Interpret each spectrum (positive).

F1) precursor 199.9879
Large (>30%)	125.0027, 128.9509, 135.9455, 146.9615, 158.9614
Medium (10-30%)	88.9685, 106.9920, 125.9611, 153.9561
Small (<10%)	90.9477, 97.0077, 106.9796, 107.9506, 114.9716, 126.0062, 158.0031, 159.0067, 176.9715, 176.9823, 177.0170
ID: Likely inorganic or metal-containing ion. Confidence 0.80. RT 0.5 min.

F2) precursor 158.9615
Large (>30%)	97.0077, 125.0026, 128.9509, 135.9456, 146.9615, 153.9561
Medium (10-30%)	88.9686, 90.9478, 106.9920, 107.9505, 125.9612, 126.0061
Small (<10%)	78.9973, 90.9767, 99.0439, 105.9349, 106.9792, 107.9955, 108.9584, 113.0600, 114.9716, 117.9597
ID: Likely iron adduct ion: FeC3H5NO3+. Confidence 0.97. RT 0.5 min.

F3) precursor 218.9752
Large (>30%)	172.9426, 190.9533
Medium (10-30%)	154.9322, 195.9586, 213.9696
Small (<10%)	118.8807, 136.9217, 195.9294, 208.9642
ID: Likely inorganic or metal-containing ion. Confidence 0.80. RT 0.8 min.

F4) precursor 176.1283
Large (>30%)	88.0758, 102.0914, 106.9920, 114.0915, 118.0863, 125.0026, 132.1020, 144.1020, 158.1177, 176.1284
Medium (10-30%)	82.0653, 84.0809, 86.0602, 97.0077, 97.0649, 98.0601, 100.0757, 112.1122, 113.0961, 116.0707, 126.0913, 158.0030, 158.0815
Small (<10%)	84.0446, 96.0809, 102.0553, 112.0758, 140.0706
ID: Composition C8H18NO3+; not identified further. Confidence 1.00. RT 0.7 min.
Peaks:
176.1284 C8H18NO3+ (precursor)
158.1177 C8H16NO2+ (loss of H2O)
144.1020 C7H14NO2+ (loss of CH4O)
132.1020 C6H14NO2+ (loss of C2H4O)
126.0913 C7H12NO+ (loss of CH6O2)
118.0863 C5H12NO2+ (loss of C3H6O)
116.0707 C5H10NO2+ (loss of C3H8O)
114.0915 C6H12NO+ (loss of C2H6O2)
113.0961 C7H13O+ (loss of CH5NO2)
112.1122 C7H14N+ (loss of CH2O2 + H2O)
112.0758 C6H10NO+ (loss of C2H8O2)
102.0914 C5H12NO+ (loss of C3H6O2)
102.0553 C4H8NO2+ (loss of C4H10O)
100.0757 C5H10NO+ (loss of C3H8O2)
98.0601 C5H8NO+ (loss of C3H10O2)
97.0649 C6H9O+ (loss of C2H9NO2)
96.0809 C6H10N+ (loss of C2H8O3)
88.0758 C4H10NO+ (loss of C4H8O2)
86.0602 C4H8NO+ (loss of C4H10O2)
84.0809 C5H10N+ (loss of C3H8O3)
84.0446 C4H6NO+ (loss of C4H12O2)
82.0653 C5H8N+ (loss of C3H10O3)

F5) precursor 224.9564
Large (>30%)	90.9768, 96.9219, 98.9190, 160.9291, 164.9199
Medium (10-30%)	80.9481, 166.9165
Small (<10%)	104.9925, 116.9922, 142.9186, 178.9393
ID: Likely inorganic or metal-containing ion. Confidence 0.80. RT 0.6 min.

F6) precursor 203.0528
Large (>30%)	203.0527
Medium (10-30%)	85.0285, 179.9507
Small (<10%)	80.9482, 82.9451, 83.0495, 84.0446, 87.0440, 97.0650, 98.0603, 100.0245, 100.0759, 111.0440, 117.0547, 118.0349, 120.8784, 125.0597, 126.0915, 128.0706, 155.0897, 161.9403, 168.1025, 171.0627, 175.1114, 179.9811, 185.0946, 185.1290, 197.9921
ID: Best ion formula, uncertain: C6H12NaO6+. RT 0.7 min.

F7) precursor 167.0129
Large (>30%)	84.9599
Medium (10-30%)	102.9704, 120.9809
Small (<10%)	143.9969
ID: Likely inorganic or metal-containing ion. Confidence 0.80. RT 0.5 min.

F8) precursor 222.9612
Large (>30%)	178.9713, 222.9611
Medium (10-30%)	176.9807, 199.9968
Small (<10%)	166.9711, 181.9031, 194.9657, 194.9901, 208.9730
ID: Likely inorganic or metal-containing ion. Confidence 0.80. RT 0.6 min.

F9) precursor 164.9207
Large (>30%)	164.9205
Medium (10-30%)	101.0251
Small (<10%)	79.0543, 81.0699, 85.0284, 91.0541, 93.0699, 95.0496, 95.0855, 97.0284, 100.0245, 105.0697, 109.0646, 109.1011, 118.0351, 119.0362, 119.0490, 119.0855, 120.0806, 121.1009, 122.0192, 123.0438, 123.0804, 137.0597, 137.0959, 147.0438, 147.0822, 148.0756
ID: No formula scored well. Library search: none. RT 0.7 min.

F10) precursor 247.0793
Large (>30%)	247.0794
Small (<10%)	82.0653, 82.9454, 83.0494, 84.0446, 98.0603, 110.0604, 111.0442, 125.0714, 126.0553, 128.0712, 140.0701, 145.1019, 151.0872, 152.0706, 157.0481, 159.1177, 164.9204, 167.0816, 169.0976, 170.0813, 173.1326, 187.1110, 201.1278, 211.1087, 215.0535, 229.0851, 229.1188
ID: Best ion formula, uncertain: C8H16NaO7+. A better scan would help confirm this. RT 0.7 min.

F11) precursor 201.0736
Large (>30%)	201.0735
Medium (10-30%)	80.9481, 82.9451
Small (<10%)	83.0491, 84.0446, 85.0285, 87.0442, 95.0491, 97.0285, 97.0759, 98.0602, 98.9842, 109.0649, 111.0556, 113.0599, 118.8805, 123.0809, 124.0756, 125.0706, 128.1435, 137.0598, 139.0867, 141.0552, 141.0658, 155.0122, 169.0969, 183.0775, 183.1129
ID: Best ion formula, uncertain: C7H14NaO5+. The call may need more than this one scan. RT 0.7 min.

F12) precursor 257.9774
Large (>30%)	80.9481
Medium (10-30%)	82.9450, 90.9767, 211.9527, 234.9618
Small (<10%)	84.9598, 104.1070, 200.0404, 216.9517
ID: Likely inorganic or metal-containing ion. Confidence 0.80. RT 0.6 min.

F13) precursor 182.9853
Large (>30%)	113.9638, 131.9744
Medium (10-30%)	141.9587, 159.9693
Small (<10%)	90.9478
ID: Likely inorganic or metal-containing ion. Confidence 0.80. RT 0.5 min.

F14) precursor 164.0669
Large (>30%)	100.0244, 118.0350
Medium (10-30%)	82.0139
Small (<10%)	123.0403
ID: Likely magnesium adduct ion: MgC6H10N3O+. Confidence 0.56. RT 0.5 min.

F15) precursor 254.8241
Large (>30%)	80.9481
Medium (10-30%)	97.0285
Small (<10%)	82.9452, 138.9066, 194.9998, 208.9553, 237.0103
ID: Likely inorganic or metal-containing ion. Confidence 0.80. RT 0.7 min.

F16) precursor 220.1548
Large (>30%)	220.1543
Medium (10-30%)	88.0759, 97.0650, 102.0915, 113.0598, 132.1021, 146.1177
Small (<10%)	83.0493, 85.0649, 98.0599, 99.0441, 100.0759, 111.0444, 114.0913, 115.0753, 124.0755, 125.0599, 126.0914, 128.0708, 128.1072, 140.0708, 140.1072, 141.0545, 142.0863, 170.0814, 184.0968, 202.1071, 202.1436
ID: Ion C10H22NO4+, likely [M+H]+ of C10H21NO4; structure open. Confidence 0.88. RT 0.7 min.
Peaks:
220.1543 C10H22NO4+ (precursor)
202.1436 C10H20NO3+ (loss of H2O)
146.1177 C7H16NO2+ (loss of C3H6O2)
142.0863 C7H12NO2+ (loss of C3H10O2)
140.1072 C8H14NO+ (loss of C2H8O3)
140.0708 C7H10NO2+ (loss of C3H12O2)
132.1021 C6H14NO2+ (loss of C4H8O2)
128.1072 C7H14NO+ (loss of C3H8O3)
126.0914 C7H12NO+ (loss of C3H10O3)
125.0599 C7H9O2+ (loss of C3H13NO2)
124.0755 C7H10NO+ (loss of C3H12O3)
115.0753 C6H11O2+
114.0913 C6H12NO+
113.0598 C6H9O2+
111.0444 C6H7O2+
102.0915 C5H12NO+
100.0759 C5H10NO+
99.0441 C5H7O2+
98.0599 C5H8NO+
97.0650 C6H9O+
88.0759 C4H10NO+
85.0649 C5H9O+
83.0493 C5H7O+

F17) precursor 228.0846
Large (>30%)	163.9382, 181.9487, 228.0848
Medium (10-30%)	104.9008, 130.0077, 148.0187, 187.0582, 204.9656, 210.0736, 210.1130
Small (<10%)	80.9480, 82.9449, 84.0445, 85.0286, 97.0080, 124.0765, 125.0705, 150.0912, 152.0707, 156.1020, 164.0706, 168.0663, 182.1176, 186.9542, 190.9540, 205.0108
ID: Best ion formula, uncertain: C8H15NNaO5+. A better scan would help confirm this. RT 0.7 min.

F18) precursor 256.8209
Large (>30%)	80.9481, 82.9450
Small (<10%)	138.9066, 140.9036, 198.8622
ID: Likely inorganic or metal-containing ion. Confidence 0.80. RT 0.7 min.

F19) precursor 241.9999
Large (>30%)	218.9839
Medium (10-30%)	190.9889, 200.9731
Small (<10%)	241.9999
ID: Likely inorganic or metal-containing ion. Confidence 0.80. RT 0.6 min.

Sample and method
Source given for the study: environmental samples
Mass spectrometer: Q Exactive
Preparation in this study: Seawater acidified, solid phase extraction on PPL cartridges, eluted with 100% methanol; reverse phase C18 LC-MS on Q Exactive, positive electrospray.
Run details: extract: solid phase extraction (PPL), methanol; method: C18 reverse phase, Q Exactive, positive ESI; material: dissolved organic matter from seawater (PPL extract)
Data set: Lab ETNP 2017 and 2018
MassIVE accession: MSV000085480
